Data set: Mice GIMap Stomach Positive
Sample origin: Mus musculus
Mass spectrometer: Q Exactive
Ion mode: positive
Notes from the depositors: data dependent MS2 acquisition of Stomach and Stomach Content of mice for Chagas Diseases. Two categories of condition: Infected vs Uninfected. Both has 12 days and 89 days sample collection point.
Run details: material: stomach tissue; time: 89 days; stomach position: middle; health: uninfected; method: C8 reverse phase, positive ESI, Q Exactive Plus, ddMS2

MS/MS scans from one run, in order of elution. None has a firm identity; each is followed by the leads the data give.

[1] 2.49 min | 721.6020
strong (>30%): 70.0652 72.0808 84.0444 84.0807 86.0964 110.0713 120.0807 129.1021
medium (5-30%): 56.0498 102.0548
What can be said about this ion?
Fragments with one fitting formula: 129.1021 C6H13N2O+, 120.0807 C8H10N+, 110.0713 C5H8N3+, 102.0548 C4H8NO2+, 86.0964 C5H12N+, 84.0807 C5H10N+, 84.0444 C4H6NO+, 72.0808 C4H10N+, 70.0652 C4H8N+, 56.0498 C3H6N+. Formula: undetermined. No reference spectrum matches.

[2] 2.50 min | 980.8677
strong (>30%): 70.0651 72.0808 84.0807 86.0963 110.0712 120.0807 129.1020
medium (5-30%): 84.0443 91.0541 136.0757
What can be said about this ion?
Fragments with one fitting formula: 136.0757 C8H10NO+, 129.1020 C6H13N2O+, 120.0807 C8H10N+, 110.0712 C5H8N3+, 91.0541 C7H7+, 86.0963 C5H12N+, 84.0807 C5H10N+, 84.0443 C4H6NO+, 72.0808 C4H10N+, 70.0651 C4H8N+. Formula: undetermined. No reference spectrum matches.

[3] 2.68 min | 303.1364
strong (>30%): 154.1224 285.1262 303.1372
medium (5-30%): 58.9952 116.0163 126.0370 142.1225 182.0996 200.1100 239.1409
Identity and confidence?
Neutral losses: H2O to 285.1262. Ranked ion formulas (unconfirmed): C13H23N2O4S+ 0.90. If right, neutral C13H22N2O4S, [M+H]+. If C13H23N2O4S+: peaks explained: 285.1262 C13H21N2O3S+, 200.1100 C10H18NOS+, 182.0996 C10H16NS+, 154.1224 C9H16NO+, 142.1225 C8H16NO+, 126.0370 C6H8NS+, 116.0163 C4H6NOS+, 58.9952 C2H3S+. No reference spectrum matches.

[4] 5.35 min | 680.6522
strong (>30%): 82.0650 [C5H8N+] 250.2523 [C17H32N+] 264.2682 [C18H34N+] 278.2841 [C19H36N+]
medium (5-30%): 60.0446 [C2H6NO+] 67.0543 [C5H7+] 69.0698 [C5H9+] 81.0699 [C6H9+] 292.2981 662.6709
What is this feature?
C43H86NO4+; most likely C43H85NO4 as [M+H]+. No structure assigned. Likely class: Sphingolipids.

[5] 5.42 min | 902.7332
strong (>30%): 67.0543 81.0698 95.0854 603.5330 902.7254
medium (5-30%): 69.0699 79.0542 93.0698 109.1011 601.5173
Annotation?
Fragments with one fitting formula: 109.1011 C8H13+, 95.0854 C7H11+, 93.0698 C7H9+, 81.0698 C6H9+, 79.0542 C6H7+, 69.0699 C5H9+, 67.0543 C5H7+. Formula: undetermined. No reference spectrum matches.

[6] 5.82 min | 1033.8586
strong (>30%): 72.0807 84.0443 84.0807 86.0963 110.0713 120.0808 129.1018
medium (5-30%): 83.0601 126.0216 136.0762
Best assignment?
Fragments with one fitting formula: 129.1018 C6H13N2O+, 120.0808 C8H10N+, 110.0713 C5H8N3+, 86.0963 C5H12N+, 84.0807 C5H10N+, 84.0443 C4H6NO+, 83.0601 C4H7N2+, 72.0807 C4H10N+. Formula: undetermined. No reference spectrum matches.

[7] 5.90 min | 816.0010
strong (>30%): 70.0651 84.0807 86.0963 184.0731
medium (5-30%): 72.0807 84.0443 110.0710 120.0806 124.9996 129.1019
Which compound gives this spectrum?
Fragments with one fitting formula: 129.1019 C6H13N2O+, 120.0806 C8H10N+, 110.0710 C5H8N3+, 86.0963 C5H12N+, 84.0807 C5H10N+, 84.0443 C4H6NO+, 72.0807 C4H10N+, 70.0651 C4H8N+. Formula: undetermined. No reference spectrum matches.

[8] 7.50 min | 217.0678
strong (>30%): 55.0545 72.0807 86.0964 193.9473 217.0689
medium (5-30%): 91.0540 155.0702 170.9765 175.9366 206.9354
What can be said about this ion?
Fragments with one fitting formula: 91.0540 C7H7+, 55.0545 C4H7+. Formula: undetermined. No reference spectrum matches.
